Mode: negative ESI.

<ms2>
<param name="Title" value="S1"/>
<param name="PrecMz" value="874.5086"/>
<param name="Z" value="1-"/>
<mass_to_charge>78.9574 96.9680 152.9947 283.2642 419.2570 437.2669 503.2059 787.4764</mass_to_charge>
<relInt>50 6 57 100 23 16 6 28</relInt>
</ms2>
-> C44H77NO14P-; most likely C44H78NO14P as [M-H]-. No structure assigned. Estimated probability 0.84. Retention 2.5 min. Collision energy 32.5.
Assigned peaks: 437.2669 = C21H42O7P-; 419.2570 = C28H35O3-; 283.2642 = C18H35O2-; 152.9947 = C3H6O5P-

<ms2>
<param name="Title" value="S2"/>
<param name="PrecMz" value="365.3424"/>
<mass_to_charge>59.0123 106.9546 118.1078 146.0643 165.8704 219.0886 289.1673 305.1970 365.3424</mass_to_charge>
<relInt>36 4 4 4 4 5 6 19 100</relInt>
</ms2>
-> Ion formula probably C24H45O2-. This ion alone may not settle the call. Retention 3.1 min. Collision energy 32.5.

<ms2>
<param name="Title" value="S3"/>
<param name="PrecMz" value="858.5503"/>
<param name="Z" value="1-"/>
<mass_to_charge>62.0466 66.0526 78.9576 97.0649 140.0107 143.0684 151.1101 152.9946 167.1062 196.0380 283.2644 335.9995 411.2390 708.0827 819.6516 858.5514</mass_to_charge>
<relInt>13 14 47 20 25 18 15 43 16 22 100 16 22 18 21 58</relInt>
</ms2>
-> Ion formula probably C45H81NO12P-. Retention 2.7 min. Collision energy 32.5.

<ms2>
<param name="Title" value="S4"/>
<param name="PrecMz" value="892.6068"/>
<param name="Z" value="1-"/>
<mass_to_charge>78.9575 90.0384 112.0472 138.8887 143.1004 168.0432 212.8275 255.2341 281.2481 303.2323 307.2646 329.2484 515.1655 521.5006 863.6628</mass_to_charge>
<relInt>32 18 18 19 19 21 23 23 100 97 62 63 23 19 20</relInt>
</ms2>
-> Ion formula probably C50H87NO10P-. Likely class: Glycerophospholipids. Estimated probability 0.83. Retention 3.2 min. Collision energy 32.5.
Assigned peaks: 329.2484 = C22H33O2-; 303.2323 = C20H31O2-; 281.2481 = C18H33O2-; 168.0432 = C4H11NO4P-

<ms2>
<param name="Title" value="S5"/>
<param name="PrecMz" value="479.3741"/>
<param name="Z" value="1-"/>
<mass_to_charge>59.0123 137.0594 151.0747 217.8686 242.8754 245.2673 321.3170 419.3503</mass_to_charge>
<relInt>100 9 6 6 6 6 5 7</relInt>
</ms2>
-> Ion formula probably C29H51O5-. Some main peaks are unassigned, so the spectrum may be mixed. Retention 2.7 min. Collision energy 32.5.

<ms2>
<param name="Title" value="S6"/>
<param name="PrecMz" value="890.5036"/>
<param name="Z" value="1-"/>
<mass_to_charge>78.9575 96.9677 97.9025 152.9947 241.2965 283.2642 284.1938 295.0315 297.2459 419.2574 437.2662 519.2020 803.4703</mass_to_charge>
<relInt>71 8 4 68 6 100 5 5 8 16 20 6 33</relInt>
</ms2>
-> Ion formula probably C44H77NO15P-. This ion alone may not settle the call. Estimated probability 0.55. Retention 2.3 min. Collision energy 32.5.
Assigned peaks: 803.4703 = C41H72O13P- loss of C3H5NO2; 437.2662 = C21H42O7P-; 419.2574 = C28H35O3-; 283.2642 = C18H35O2-; 152.9947 = C3H6O5P-

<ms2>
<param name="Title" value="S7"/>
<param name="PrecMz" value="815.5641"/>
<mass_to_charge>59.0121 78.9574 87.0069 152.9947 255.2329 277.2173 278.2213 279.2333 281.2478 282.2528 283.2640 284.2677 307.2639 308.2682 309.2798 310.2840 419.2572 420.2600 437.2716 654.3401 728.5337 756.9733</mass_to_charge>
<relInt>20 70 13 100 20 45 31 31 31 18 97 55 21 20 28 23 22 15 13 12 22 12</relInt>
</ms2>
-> Lipid PS 38:2 (C44H82NO10P, [M-H]-); chains and positions are not fixed. What was isolated is the M+1 isotope of that ion. Estimated probability 0.92. Retention 3.2 min. Collision energy 32.5.

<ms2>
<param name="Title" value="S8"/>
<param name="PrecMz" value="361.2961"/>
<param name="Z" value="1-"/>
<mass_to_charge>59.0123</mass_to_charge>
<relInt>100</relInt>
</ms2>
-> Ion formula probably C20H41O5-. Some main peaks are unassigned, so the spectrum may be mixed. Retention 2.6 min. Collision energy 32.5.

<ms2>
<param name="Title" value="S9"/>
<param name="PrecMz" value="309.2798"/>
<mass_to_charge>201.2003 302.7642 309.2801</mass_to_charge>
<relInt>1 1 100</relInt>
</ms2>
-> Ion formula probably C20H37O2-. This scan alone may not settle the call. Retention 2.7 min. Collision energy 32.5.

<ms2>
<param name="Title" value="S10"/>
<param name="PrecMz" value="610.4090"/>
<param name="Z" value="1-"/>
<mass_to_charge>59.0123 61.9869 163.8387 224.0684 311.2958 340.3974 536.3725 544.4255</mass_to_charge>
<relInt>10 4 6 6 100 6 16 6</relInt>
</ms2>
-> The ion is C30H61NO9P-. Retention 2.6 min. Collision energy 32.5.

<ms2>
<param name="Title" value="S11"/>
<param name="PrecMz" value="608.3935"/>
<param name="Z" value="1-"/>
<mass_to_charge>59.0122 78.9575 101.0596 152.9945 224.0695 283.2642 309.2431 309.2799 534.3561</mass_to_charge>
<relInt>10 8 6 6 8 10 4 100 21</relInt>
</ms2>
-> Ion formula probably C30H59NO9P-. Retention 2.4 min. Collision energy 32.5.

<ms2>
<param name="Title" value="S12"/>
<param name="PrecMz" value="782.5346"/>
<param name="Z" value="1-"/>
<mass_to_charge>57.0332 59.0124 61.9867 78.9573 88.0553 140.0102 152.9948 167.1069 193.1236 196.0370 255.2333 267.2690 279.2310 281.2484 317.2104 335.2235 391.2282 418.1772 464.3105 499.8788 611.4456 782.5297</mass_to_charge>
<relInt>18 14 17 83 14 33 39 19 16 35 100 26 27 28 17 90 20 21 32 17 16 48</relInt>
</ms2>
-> Ion formula probably C43H77NO9P-. Estimated probability 0.76. Retention 3.0 min. Collision energy 32.5.
Assigned peaks: 782.5297 = C43H77NO9P- precursor; 418.1772 = C22H29NO5P-; 391.2282 = C29H29N-•; 335.2235 = C23H29NO-•; 317.2104 = C20H29O3-; 281.2484 = C18H33O2-; 267.2690 = C18H35O-; 196.0370 = C5H11NO5P-; 193.1236 = C12H17O2-; 167.1069 = C10H15O2-; 152.9948 = C3H6O5P-; 140.0102 = C6H4O4-•

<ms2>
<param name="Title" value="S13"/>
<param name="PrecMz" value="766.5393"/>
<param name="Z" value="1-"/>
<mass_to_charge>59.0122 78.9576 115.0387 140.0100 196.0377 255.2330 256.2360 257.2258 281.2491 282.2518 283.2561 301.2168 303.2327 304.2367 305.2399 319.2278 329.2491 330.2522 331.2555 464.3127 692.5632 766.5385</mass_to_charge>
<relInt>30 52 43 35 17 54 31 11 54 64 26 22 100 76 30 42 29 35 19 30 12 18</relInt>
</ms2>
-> Probably PE 38:4, C43H78NO8P, as [M-H]-. Retention 3.2 min. Collision energy 32.5.

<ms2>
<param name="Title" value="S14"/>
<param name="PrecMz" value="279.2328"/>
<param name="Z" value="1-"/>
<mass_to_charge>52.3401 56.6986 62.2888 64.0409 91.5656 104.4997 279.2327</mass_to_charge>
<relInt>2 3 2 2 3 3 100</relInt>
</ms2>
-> The ion is C18H31O2-. May be an in-source fragment. Retention 3.2 min. Collision energy 32.5.

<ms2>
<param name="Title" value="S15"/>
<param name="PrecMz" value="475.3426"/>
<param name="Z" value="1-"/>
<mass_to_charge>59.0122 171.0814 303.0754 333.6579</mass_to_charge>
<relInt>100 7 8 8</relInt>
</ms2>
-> Ion formula probably C29H47O5-. Some main peaks are unassigned, so the spectrum may be mixed. Retention 2.7 min. Collision energy 32.5.

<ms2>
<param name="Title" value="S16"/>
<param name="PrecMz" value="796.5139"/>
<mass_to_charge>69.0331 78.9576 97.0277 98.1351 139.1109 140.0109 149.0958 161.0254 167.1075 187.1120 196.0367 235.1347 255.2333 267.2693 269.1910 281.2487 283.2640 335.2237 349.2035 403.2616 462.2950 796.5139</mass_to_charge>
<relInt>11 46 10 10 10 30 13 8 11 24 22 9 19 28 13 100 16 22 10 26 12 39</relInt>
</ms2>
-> Tentatively the lipid PE 38:5;O2 (C43H76NO10P, [M-H]-). Estimated probability 0.56. Retention 2.8 min. Collision energy 32.5.
Assigned peaks: 796.5139 = C43H75NO10P- precursor; 403.2616 = C21H40O5P-; 349.2035 = C23H27NO2-•; 335.2237 = C23H29NO-•; 283.2640 = C18H35O2-; 281.2487 = C18H33O2-; 269.1910 = C19H25O-; 267.2693 = C18H35O-; 196.0367 = C5H11NO5P-; 187.1120 = C13H15O-; 167.1075 = C10H15O2-; 149.0958 = C10H13O-; 140.0109 = C2H7NO4P-

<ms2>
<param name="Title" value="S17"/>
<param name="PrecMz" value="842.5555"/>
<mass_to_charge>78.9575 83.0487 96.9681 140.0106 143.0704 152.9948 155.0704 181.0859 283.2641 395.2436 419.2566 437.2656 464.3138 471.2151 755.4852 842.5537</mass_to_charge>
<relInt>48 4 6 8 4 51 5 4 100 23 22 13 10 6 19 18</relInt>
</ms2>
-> Ion formula probably C45H81NO11P-. This ion alone may not settle the call. Estimated probability 0.68. The spectrum may be mixed. Retention 2.7 min. Collision energy 32.5.
Assigned peaks: 842.5537 = C45H81NO11P- precursor; 755.4852 = C41H72O10P- loss of C4H9NO; 471.2151 = C23H36O8P-; 464.3138 = C23H47NO6P-; 437.2656 = C21H42O7P-; 395.2436 = C22H35O6-; 283.2641 = C18H35O2-; 181.0859 = C10H13O3-; 155.0704 = C8H11O3-; 152.9948 = C3H6O5P-; 143.0704 = C7H11O3-; 140.0106 = C2H7NO4P-

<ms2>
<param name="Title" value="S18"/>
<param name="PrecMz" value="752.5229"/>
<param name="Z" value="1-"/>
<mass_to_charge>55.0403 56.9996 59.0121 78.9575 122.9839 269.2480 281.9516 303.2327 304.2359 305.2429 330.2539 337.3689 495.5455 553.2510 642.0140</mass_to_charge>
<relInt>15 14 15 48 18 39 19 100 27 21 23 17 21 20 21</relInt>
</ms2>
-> Ion formula probably C42H75NO8P-. Retention 3.3 min. Collision energy 32.5.

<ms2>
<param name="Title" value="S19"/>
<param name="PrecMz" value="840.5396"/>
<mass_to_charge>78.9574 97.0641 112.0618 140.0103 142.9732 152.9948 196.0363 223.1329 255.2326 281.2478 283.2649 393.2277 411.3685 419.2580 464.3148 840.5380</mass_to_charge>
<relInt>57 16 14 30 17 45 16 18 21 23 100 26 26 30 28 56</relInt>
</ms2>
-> Ion formula probably C45H79NO11P-. Retention 2.7 min. Collision energy 32.5.

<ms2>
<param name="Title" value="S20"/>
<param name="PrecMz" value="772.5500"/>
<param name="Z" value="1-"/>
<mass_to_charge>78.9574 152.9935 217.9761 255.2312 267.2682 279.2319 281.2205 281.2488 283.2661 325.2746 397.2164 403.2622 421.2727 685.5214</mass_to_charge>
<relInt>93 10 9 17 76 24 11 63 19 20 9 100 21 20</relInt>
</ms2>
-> Tentatively the lipid PS O-36:2 (C42H80NO9P, [M-H]-). Estimated probability 0.52. Retention 3.2 min. Collision energy 32.5.
Assigned peaks: 421.2727 = C28H37O3-; 403.2622 = C28H35O2-; 397.2164 = C28H29O2-; 325.2746 = C20H37O3-; 279.2319 = C18H31O2-; 267.2682 = C18H35O-; 255.2312 = C16H31O2-

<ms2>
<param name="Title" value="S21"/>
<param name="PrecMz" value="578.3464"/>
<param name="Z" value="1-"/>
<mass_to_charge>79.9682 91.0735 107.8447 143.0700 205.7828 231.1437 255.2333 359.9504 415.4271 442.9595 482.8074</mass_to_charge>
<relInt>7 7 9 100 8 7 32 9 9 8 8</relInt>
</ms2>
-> C28H53NO9P-; most likely C28H54NO9P as [M-H]-. No structure assigned. This scan alone may not settle the call. Estimated probability 0.93. Retention 2.3 min. Collision energy 32.5.
Assigned peaks: 143.0700 = C7H11O3-

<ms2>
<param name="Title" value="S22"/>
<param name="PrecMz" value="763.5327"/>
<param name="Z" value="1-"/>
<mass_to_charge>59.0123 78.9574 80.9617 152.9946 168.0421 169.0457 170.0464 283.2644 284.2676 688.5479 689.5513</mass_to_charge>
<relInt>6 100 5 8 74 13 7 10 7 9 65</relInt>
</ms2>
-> The ion is C40H77NO10P-. What was isolated is the M+1 isotope of that ion. The spectrum may be mixed. Retention 3.1 min. Collision energy 32.5.

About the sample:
Organism or sample type: Homo sapiens
Instrument: Thermo Q Exactive Orbitrap
Study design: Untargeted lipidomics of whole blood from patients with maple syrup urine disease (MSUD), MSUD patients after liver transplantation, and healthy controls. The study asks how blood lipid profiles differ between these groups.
Sample: method: reversed-phase C18, negative mode; extract: methanol; clinical group: healthy control; material: whole blood; chromatography: Reversed phase; Phenomenex Kinetex C18 (30 x 2.1mm,1.7um)
Data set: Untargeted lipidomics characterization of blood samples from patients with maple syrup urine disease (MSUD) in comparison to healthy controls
